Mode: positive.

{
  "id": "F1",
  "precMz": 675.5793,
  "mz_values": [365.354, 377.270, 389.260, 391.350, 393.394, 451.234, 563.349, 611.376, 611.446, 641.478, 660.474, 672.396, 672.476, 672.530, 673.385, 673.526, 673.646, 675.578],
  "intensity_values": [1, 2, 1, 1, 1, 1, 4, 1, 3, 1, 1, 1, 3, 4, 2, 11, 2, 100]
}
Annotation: No confident formula. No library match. RT = 9.4 min

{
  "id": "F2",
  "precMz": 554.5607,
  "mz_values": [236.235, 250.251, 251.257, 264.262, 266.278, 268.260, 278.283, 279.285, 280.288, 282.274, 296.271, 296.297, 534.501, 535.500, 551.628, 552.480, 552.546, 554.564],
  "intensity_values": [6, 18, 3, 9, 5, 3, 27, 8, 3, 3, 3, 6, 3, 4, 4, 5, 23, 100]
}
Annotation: Tentative formulas, best first: C39H72N+, score 0.09. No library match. RT = 9.6 min

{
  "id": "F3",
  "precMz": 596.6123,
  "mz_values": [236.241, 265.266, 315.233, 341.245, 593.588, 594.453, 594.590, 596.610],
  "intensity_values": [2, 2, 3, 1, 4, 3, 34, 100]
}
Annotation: Tentative formulas, best first: C42H78N+, score 0.20. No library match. RT = 9.9 min

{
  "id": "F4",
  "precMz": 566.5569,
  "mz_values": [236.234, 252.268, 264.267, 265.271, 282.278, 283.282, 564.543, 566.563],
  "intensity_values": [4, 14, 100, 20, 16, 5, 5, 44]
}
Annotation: Tentative formulas, best first: C35H72N3O2+, score 0.51. The first would be C35H71N3O2 as [M+H]+. Assuming C35H72N3O2+: fragment formulas: 282.278 C18H36NO+, 264.267 C18H34N+, 252.268 C17H34N+. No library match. RT = 9.9 min

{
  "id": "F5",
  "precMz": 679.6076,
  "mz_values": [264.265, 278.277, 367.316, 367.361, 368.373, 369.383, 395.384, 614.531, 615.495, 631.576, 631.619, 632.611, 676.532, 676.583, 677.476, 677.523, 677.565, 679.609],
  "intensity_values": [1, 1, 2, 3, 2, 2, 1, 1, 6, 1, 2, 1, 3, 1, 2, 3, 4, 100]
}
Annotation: No confident formula. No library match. RT = 10.1 min

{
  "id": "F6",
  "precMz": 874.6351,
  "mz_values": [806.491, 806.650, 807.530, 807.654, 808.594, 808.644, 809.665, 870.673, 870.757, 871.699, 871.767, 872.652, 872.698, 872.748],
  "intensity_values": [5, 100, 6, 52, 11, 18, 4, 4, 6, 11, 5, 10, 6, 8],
  "annotation": ["", "C48H88NO8+ (loss of CHNaO2)", "", "", "", "", "", "", "", "", "", "", "", ""]
}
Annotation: Tentative composition C49H89NNaO10+. Another ion of the same compound would help confirm this. RT = 10.2 min

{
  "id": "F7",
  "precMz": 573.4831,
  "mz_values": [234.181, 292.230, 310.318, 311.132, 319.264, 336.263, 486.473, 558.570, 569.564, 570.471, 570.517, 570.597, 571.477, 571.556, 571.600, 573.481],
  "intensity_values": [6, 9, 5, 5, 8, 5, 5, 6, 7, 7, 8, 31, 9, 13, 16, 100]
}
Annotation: Tentative composition C35H66NaO4+. This scan alone may not settle the call. RT = 10.5 min

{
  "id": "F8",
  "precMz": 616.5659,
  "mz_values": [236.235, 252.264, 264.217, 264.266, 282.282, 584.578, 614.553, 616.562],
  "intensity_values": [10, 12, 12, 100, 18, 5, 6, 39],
  "annotation": ["C16H30N+", "", "", "C18H34N+", "", "", "", "C40H74NO3+ (precursor)"]
}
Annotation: Probably Cer 40:4;O2, C40H73NO3, as [M+H]+. RT = 10.6 min

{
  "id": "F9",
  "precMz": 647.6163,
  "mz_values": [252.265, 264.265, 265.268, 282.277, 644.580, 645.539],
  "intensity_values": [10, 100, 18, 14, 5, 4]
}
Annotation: Probably Cer 42:3;O2, C42H79NO3, as [M+H]+. What was isolated is the M+1 isotope of that ion. RT = 10.7 min

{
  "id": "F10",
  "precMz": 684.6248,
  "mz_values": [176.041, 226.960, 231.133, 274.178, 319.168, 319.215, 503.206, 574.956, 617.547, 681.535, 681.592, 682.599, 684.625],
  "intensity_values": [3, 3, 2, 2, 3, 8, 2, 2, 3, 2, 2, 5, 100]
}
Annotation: Tentative composition C45H82NO3+. Another ion of the same compound would help confirm this. RT = 11.9 min

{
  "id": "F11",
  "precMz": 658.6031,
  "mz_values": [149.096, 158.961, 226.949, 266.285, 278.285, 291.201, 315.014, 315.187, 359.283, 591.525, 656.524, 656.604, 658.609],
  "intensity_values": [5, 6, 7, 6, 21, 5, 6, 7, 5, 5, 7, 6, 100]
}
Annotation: Composition C41H81NNaO3+; not identified further. Another ion of the same compound would help confirm this. RT = 12.0 min

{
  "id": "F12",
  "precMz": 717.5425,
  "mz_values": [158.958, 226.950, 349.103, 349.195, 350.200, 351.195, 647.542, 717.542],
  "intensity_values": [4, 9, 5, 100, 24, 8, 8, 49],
  "annotation": ["", "", "", "", "", "C23H27O3+", "", "C45H74NaO5+ (precursor)"]
}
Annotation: Likely formula C45H74O5 ([M+Na]+, ion C45H74NaO5+). This scan alone may not settle the call. RT = 12.0 min.
Candidates for C45H74O5 [M+Na]+, with the chance of each: CCCCCC(O)C=CC1C(O)CC(O)C1CC=CCC(=O)OC1CCC2(C)C(=CCC3C2CCC2(C)C(C(C)CCCC(C)C)CCC32)C1: 33%; other: 67%

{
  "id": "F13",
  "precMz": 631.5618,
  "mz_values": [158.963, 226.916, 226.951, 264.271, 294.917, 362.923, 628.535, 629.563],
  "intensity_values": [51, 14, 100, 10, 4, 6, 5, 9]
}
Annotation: Reads as inorganic or metal-containing ion. RT = 12.1 min

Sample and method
Source given for the study: animalia
Instrument: maXis
Preparation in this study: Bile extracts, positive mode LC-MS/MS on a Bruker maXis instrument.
Sample: method: positive mode LC-MS/MS, maXis; material: intestine
Project: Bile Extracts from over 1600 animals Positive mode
